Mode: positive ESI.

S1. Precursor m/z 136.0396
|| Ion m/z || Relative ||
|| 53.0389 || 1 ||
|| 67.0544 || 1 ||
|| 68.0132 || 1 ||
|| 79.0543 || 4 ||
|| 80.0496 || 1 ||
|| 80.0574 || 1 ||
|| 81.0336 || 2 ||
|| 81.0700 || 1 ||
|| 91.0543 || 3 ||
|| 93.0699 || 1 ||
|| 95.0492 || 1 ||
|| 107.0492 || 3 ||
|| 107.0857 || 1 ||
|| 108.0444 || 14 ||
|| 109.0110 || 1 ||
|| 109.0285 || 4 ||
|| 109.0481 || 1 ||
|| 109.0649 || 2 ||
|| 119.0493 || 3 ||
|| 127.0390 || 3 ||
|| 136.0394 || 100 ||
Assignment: Composition C7H6NO2+; not identified further. tR 152 s.

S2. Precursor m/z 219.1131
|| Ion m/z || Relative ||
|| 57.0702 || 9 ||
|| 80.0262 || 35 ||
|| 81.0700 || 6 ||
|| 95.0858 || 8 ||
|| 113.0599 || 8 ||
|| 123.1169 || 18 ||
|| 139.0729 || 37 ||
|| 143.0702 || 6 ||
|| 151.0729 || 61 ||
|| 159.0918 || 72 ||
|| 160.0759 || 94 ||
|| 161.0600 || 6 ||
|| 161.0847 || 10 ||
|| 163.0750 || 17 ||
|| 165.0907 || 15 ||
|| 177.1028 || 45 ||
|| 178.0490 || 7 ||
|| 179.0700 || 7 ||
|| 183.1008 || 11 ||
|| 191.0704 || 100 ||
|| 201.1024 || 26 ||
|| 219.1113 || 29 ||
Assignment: Ion C12H15N2O2+, likely [M+H]+ of C12H14N2O2; structure open. Estimated probability 0.79. tR 153 s.
Fragment ions: 219.1113 precursor; 201.1024 C12H13N2O+ (H2O lost); 177.1028 C10H13N2O+ (C2H2O lost); 165.0907 C10H13O2+ (C2H2N2 lost); 163.0750 C10H11O2+ (C2H4N2 lost); 161.0600 C10H9O2+ (C2H6N2 lost); 160.0759 C10H10NO+ (C2H5NO lost); 159.0918 C10H11N2+ (C2H4O2 lost); 123.1169 C9H15+ (C3N2O2 lost); 113.0599 C6H9O2+; 95.0858 C7H11+; 81.0700 C6H9+; 80.0262 C5H4O+•; 57.0702 C4H9+

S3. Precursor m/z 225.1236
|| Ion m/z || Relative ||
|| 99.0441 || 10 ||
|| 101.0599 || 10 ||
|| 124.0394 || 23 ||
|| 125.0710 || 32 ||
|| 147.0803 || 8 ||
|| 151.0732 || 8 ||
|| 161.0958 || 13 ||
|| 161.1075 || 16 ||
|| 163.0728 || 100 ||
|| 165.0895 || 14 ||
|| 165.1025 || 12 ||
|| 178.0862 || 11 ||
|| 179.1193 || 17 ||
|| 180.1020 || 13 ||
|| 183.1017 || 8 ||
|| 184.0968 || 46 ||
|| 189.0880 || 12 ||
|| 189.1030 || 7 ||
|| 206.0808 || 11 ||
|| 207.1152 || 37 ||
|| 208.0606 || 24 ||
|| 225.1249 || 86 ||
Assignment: Best ion formula, uncertain: C11H17N2O3+. tR 153 s.

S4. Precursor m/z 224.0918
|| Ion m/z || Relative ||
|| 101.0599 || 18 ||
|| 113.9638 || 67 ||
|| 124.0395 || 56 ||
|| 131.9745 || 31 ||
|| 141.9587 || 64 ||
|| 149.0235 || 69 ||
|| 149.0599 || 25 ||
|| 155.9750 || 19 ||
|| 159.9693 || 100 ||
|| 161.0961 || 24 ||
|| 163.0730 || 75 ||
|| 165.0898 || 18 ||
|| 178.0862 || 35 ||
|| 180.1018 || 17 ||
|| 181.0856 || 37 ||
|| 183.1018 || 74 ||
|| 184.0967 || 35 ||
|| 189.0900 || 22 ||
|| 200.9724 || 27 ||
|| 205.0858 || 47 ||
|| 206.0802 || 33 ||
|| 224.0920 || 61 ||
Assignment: Best ion formula, uncertain: C11H14NO4+. tR 154 s.

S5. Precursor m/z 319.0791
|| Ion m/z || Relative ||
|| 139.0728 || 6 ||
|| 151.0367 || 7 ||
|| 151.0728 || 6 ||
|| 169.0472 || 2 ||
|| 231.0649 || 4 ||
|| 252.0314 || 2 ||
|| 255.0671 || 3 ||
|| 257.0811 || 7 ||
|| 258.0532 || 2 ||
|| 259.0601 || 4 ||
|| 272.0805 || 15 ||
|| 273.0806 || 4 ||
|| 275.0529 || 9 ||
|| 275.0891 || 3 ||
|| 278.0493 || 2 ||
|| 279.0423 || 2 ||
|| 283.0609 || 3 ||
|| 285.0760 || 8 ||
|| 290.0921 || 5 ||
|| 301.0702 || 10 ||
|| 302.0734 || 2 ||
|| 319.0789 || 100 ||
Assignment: Best ion formula, uncertain: C14H16NaO7+. A better scan would help confirm this. tR 154 s.

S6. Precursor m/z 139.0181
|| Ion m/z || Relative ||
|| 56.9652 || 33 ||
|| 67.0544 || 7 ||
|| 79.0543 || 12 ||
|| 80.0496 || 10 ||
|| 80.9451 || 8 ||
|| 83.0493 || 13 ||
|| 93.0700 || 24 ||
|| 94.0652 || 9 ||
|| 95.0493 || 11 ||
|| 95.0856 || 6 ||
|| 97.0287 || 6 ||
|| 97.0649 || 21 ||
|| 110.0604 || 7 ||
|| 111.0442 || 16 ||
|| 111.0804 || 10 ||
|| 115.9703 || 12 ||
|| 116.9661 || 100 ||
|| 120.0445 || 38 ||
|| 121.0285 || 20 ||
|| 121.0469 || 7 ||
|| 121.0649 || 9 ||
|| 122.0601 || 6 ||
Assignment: Not annotated. tR 152 s.

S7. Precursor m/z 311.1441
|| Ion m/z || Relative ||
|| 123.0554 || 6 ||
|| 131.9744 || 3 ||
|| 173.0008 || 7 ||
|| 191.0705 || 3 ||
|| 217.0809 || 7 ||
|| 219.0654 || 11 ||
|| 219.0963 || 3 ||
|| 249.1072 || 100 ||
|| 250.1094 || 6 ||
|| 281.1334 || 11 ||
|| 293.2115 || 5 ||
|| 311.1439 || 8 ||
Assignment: Ion C10H20N6NaO4+, likely [M+Na]+ of C10H20N6O4; structure open. Class: Organooxygen compounds. Another ion of the same compound would help confirm this. Estimated probability 0.85. tR 151 s.
Fragment ions: 311.1439 precursor; 281.1334 C9H18N6NaO3+ (CH2O lost); 249.1072 C8H14N6NaO2+ (C2H6O2 lost); 123.0554 C6H7N2O+

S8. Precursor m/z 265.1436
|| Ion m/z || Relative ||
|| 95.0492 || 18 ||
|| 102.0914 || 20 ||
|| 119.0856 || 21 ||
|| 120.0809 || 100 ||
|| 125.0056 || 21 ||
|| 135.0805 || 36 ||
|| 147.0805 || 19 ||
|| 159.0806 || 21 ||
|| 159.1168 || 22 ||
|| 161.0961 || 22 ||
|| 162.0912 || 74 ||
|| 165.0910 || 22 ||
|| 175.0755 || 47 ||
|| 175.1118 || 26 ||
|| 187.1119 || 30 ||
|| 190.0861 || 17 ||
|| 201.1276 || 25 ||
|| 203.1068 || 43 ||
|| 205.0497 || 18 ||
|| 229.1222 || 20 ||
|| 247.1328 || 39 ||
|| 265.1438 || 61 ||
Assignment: Mass differences fit H2O to 247.1328, 2 H2O to 229.1222, CH2O2 + H2O to 201.1276, C6H10O4 to 119.0856. By mass alone: 159.1168 C12H15+, 135.0805 C9H11O+, 120.0809 C8H10N+, 119.0856 C9H11+, 102.0914 C5H12NO+, 95.0492 C6H7O+. tR 152 s.

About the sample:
Organism or sample type: Alternaria
Acquired on: Q Exactive
This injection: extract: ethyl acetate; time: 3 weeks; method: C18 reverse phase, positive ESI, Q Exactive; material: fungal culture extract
Data set: Chemical and Genetic Fungal Diversity
Accession: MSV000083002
